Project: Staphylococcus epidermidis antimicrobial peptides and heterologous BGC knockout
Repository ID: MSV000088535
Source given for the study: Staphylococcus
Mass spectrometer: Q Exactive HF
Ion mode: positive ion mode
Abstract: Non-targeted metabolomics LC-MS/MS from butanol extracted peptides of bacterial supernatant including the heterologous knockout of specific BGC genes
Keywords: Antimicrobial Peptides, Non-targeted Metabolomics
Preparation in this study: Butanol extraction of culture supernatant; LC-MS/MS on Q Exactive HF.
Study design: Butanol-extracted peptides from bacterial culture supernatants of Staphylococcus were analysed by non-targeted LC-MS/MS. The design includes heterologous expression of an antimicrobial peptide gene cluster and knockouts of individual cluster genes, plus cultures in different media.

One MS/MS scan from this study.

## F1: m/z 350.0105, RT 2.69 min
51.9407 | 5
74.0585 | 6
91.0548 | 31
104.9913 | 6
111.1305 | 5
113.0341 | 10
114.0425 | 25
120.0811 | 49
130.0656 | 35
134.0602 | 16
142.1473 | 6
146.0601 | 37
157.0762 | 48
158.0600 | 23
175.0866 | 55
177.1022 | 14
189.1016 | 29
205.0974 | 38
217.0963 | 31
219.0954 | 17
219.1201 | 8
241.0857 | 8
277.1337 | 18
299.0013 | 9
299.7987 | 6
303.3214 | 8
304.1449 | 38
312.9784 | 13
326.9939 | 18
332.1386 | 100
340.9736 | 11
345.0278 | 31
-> By mass alone: 146.0601 C9H8NO+, 130.0656 C9H8N+, 120.0811 C8H10N+, 91.0548 C7H7+.
